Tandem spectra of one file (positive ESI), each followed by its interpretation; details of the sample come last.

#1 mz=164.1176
54.034   100 C3H4N+ (C6H10N2 lost)
55.038   52
81.045   82 C4H5N2+ (C5H9N lost)
82.049   41
82.053   57
95.061   37 C5H7N2+ (C4H7N lost)
122.071   87 C6H8N3+ (C3H6 lost)
123.066   52
123.075   67
164.118   94 C9H14N3+ (precursor)
Annotation: Likely formula C9H13N3 ([M+H]+, ion C9H14N3+). Observed at 18.9 min.
Structure candidates for C9H13N3 [M+H]+, most likely first: 3-[2-cyanoethyl(prop-2-enyl)amino]propanenitrile, C=CCN(CCC#N)CCC#N: 0.36; not listed: 0.64

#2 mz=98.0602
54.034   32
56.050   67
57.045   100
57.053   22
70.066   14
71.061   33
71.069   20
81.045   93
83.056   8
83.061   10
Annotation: Ion formula probably C5H8NO+. The call may need more than this one scan. Observed at 19.8 min.

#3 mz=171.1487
55.055   25 C4H7+ (C5H12N2O lost)
70.066   5 C4H8N+ (C5H11NO lost)
72.045   100 C3H6NO+ (C6H13N lost)
72.081   5 C4H10N+ (C5H9NO lost)
83.086   22 C6H11+ (C3H8N2O lost)
89.071   51 C3H9N2O+ (C6H10 lost)
111.092   6 C6H11N2+ (C3H8O lost)
130.040   9
144.055   13
171.149   92 C9H19N2O+ (precursor)
Annotation: Likely formula C9H18N2O ([M+H]+, ion C9H19N2O+). Observed at 20.7 min.
Structure candidates for C9H18N2O [M+H]+, most likely first: 3-Cyclohexyl-1,1-dimethylurea, CN(C)C(=O)NC1CCCCC1: 0.27; not listed: 0.73

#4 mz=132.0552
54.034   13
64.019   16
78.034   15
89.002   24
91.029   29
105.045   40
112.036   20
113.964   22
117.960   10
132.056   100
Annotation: Composition C7H6N3+; not identified further. Observed at 21.5 min.

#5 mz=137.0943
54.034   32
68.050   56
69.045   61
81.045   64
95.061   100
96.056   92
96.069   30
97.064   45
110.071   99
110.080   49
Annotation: By mass alone: 110.071 C5H8N3+, 96.056 C4H6N3+, 95.061 C5H7N2+, 81.045 C4H5N2+, 69.045 C3H5N2+, 68.050 C4H6N+. No confident formula. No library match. Observed at 21.8 min.

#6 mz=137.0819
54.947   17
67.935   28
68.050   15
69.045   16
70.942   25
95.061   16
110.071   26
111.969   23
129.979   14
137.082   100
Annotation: Composition C6H9N4+; not identified further. Observed at 21.9 min.

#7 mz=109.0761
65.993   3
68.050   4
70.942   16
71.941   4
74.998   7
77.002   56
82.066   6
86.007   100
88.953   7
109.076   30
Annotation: Ion formula probably C6H9N2+. Possibly formed in the source. Much of the strong signal is not assigned to this ion. Observed at 22.1 min.

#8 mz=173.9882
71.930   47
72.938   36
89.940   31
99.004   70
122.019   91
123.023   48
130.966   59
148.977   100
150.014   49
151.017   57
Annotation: No confident formula. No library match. Observed at 22.4 min.

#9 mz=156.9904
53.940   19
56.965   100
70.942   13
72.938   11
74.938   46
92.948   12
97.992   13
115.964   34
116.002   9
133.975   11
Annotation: Reads as inorganic or metal-containing ion. Observed at 22.7 min.

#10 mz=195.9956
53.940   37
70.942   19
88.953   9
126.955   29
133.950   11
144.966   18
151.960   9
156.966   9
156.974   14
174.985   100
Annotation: Reads as inorganic or metal-containing ion. Observed at 22.9 min.

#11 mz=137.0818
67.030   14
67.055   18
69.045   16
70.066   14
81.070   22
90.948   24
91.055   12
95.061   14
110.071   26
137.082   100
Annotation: Composition C6H9N4+; not identified further. Observed at 24.7 min.

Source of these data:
Source: Arabidopsis thaliana
Acquired on: Q Exactive
Study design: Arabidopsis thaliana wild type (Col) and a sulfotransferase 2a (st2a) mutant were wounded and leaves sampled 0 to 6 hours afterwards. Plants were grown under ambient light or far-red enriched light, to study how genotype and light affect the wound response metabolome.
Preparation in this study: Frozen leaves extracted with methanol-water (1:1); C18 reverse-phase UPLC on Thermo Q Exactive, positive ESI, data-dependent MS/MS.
Sample: setting: ambient light; method: C18 reverse phase, positive ESI, Q Exactive; time: 0 h after wounding; extract: methanol-water (1:1); material: leaves; genotype: sulfotransferase 2a mutant; treatment: wounding
Title: Athaliana WT mutant 0-6h positive mode
